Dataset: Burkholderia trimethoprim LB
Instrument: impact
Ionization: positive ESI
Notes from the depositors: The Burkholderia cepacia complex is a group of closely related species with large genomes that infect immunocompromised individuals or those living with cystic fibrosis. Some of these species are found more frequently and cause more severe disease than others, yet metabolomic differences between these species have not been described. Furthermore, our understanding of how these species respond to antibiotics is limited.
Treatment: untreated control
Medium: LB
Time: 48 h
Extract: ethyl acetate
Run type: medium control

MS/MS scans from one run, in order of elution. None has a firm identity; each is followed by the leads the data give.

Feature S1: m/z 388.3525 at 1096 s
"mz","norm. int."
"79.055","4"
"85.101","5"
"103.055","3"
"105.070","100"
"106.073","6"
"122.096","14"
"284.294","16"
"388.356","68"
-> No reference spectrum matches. No formula scored well. By mass alone: 122.096 C8H12N+, 105.070 C8H9+.

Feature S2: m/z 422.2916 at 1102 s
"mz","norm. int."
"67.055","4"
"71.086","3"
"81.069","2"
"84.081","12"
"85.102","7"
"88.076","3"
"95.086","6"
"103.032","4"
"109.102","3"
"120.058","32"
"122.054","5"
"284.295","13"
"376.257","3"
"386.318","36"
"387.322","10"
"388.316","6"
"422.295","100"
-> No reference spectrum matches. No formula scored well. By mass alone: 109.102 C8H13+, 95.086 C7H11+, 88.076 C4H10NO+, 85.102 C6H13+, 84.081 C5H10N+, 71.086 C5H11+, 67.055 C5H7+.

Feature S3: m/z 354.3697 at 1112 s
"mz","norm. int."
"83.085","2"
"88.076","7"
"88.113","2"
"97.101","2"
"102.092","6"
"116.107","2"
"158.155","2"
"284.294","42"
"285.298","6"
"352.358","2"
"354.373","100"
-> Likely formula C23H47NO ([M+H]+, ion C23H48NO+). Likely class: Fatty Acyls.
Peaks: 83.085 C6H11+; 88.076 C4H10NO+; 88.113 C5H14N+; 97.101 C7H13+; 102.092 C5H12NO+; 116.107 C6H14NO+; 158.155 C9H20NO+; 284.294 C18H38NO+ loss of C5H10; 354.373 precursor
Chance of each structure for C23H47NO [M+H]+: 30% amylamine-C18:0, CCCCCCCCCCCCCCCCCC(=O)NCCCCC; 14% N-(3-methylbutyl)octadecanamide, CCCCCCCCCCCCCCCCCC(=O)NCCC(C)C; 5% CCCCCNC(=O)CCCCCCCCCCCCCCC(C)C (in silico); 4% CCCCCCCCCCCCCCCCCC(=O)NCC(C)CC (in silico); 47% none of these

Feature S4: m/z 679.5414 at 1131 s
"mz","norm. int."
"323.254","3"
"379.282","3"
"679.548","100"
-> Tentative composition C39H76NaO7+.
Peaks: 323.254 C18H36NaO3+; 379.282 C21H40NaO4+; 679.548 precursor

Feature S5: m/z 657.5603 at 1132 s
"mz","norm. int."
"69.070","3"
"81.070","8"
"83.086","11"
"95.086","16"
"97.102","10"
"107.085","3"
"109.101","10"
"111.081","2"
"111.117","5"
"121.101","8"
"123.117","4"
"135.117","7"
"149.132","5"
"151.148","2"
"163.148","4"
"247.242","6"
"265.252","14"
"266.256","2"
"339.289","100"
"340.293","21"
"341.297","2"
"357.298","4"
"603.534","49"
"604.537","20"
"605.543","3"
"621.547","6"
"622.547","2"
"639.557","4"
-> Tentative composition C39H77O7+.
Peaks: 81.070 C6H9+; 83.086 C6H11+; 95.086 C7H11+; 97.102 C7H13+; 109.101 C8H13+; 111.117 C8H15+; 121.101 C9H13+; 123.117 C9H15+; 135.117 C10H15+; 149.132 C11H17+; 247.242 C18H31+; 265.252 C18H33O+; 339.289 C21H39O3+; 357.298 C21H41O4+; 603.534 C39H71O4+ loss of 3 H2O; 621.547 C39H73O5+ loss of 2 H2O

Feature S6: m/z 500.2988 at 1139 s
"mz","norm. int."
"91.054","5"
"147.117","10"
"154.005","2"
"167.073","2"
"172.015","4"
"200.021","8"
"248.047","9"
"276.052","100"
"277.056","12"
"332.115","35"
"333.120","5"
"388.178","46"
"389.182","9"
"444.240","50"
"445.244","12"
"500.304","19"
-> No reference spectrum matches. Tentative formulas, best first: C29H42NO6+ (94% of fragment height). By mass alone: 147.117 C11H15+, 91.054 C7H7+.

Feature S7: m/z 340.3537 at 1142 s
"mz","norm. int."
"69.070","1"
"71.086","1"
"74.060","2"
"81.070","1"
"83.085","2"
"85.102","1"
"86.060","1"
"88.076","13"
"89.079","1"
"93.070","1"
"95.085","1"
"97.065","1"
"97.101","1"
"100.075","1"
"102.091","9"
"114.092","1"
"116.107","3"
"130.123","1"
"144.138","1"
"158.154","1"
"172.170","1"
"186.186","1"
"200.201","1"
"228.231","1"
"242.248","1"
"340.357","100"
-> [M+H]+ of C22H45NO; a weak lead is Docosanamide, CCCCCCCCCCCCCCCCCCCCCC(N)=O or something close to it.
Peaks: 69.070 C5H9+; 71.086 C5H11+; 74.060 C3H8NO+; 81.070 C6H9+; 83.085 C6H11+; 85.102 C6H13+; 86.060 C4H8NO+; 88.076 C4H10NO+; 93.070 C7H9+; 95.085 C7H11+; 97.065 C6H9O+; 97.101 C7H13+; 100.075 C5H10NO+; 102.091 C5H12NO+; 114.092 C6H12NO+; 116.107 C6H14NO+; 130.123 C7H16NO+; 144.138 C8H18NO+; 158.154 C9H20NO+; 172.170 C10H22NO+; 186.186 C11H24NO+; 200.201 C12H26NO+; 228.231 C14H30NO+; 242.248 C15H32NO+ loss of C7H14; 340.357 precursor
Chance of each structure for C22H45NO [M+H]+: 69% Docosanamide, CCCCCCCCCCCCCCCCCCCCCC(N)=O; 31% none of these

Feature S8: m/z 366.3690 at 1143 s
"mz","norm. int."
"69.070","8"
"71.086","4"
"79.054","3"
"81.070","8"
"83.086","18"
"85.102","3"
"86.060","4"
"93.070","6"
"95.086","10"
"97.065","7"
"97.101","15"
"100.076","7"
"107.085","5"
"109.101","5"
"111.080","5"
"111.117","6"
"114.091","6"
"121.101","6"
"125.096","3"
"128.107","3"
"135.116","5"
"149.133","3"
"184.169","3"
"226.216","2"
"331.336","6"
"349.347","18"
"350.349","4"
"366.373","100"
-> Likely formula C24H47NO ([M+H]+, ion C24H48NO+).
Peaks: 69.070 C5H9+; 71.086 C5H11+; 79.054 C6H7+; 81.070 C6H9+; 83.086 C6H11+; 85.102 C6H13+; 86.060 C4H8NO+; 93.070 C7H9+; 95.086 C7H11+; 97.065 C6H9O+; 97.101 C7H13+; 100.076 C5H10NO+; 107.085 C8H11+; 109.101 C8H13+; 111.080 C7H11O+; 111.117 C8H15+; 114.091 C6H12NO+; 121.101 C9H13+; 125.096 C8H13O+; 128.107 C7H14NO+; 135.116 C10H15+; 149.133 C11H17+; 184.169 C11H22NO+; 226.216 C14H28NO+; 331.336 C24H43+ loss of H2O + NH3; 349.347 C24H45O+ loss of NH3; 366.373 precursor

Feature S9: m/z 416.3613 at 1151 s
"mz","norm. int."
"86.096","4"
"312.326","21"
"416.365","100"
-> Likely formula C25H50ClNO ([M+H]+, ion C25H51ClNO+). A better scan would help confirm this.
Peaks: 86.096 C5H12N+; 312.326 C20H42NO+; 416.365 precursor
Chance of each structure for C25H50ClNO [M+H]+: 17% CCCCCCCCCCCCCCCCCCCC(=O)NCCCCCCl (in silico); 83% none of these

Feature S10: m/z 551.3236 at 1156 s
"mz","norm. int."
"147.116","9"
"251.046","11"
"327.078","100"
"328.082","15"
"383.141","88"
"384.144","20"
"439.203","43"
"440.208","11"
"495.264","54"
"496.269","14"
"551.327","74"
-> [M+H]+ of C34H47O4P; best candidate, uncertain: bis(2,4-ditert-butylphenyl) phenyl phosphate, CC(C)(C)c1ccc(OP(=O)(Oc2ccccc2)Oc2ccc(C(C)(C)C)cc2C(C)(C)C)c(C(C)(C)C)c1. Likely class: Organic phosphoric acids and derivatives.
Peaks: 147.116 C11H15+; 251.046 C12H12O4P+; 327.078 C18H16O4P+; 383.141 C22H24O4P+; 439.203 C26H32O4P+; 495.264 C30H40O4P+ loss of C4H8; 551.327 precursor
Chance of each structure for C34H47O4P [M+H]+: 69% bis(2,4-ditert-butylphenyl) phenyl phosphate, CC(C)(C)c1ccc(OP(=O)(Oc2ccccc2)Oc2ccc(C(C)(C)C)cc2C(C)(C)C)c(C(C)(C)C)c1; 31% none of these

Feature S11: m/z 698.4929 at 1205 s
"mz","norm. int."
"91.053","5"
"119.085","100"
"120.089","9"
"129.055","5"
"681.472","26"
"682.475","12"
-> Likely formula C42H64O7 ([M+NH4]+, ion C42H68NO7+).
Peaks: 91.053 C7H7+; 119.085 C9H11+; 129.055 C6H9O3+; 681.472 C42H65O7+ loss of NH3
Chance of each structure for C42H64O7 [M+NH4]+: 33% CCCCCCCCCCCCCCCCCC(=O)OCC(O)C1OC(c2ccc(C)c(C)c2)OC2COC(c3ccc(C)c(C)c3)OC21; 67% none of these

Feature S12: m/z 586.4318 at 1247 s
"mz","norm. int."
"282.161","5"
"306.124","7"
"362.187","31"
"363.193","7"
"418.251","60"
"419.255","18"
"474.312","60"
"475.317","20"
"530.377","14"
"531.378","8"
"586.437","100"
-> Likely formula C36H60NO3P ([M+H]+, ion C36H61NO3P+).
Peaks: 306.124 C16H21NO3P+; 362.187 C20H29NO3P+; 418.251 C24H37NO3P+; 474.312 C28H45NO3P+; 530.377 C32H53NO3P+ loss of C4H8; 586.437 precursor
Chance of each structure for C36H60NO3P [M+H]+: 11% CCCCN(CCCC)P(=O)(Oc1ccc(C(C)(C)C)cc1C(C)(C)C)Oc1ccc(C(C)(C)C)cc1C(C)(C)C (in silico); 3% CC(C)(C)c1cc(C(C)(C)C)c(OP(N)(=O)Oc2c(C(C)(C)C)cc(C(C)(C)C)cc2C(C)(C)C)c(C(C)(C)C)c1 (in silico); 86% none of these

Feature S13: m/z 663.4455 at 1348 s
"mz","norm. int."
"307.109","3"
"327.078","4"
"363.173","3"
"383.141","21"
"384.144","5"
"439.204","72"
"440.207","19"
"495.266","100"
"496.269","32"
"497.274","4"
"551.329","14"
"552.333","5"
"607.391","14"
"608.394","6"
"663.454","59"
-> Likely Tris(2,4-di-tert-butylphenyl)phosphate, CC(C)(C)c1ccc(OP(=O)(Oc2ccc(C(C)(C)C)cc2C(C)(C)C)Oc2ccc(C(C)(C)C)cc2C(C)(C)C)c(C(C)(C)C)c1 (C42H63O4P, [M+H]+). Likely class: Organic phosphoric acids and derivatives.
Peaks: 383.141 C22H24O4P+; 439.204 C26H32O4P+; 495.266 C30H40O4P+; 551.329 C34H48O4P+; 607.391 C38H56O4P+ loss of C4H8; 663.454 precursor
Chance of each structure for C42H63O4P [M+H]+: 84% Tris(2,4-di-tert-butylphenyl)phosphate, CC(C)(C)c1ccc(OP(=O)(Oc2ccc(C(C)(C)C)cc2C(C)(C)C)Oc2ccc(C(C)(C)C)cc2C(C)(C)C)c(C(C)(C)C)c1; 16% none of these
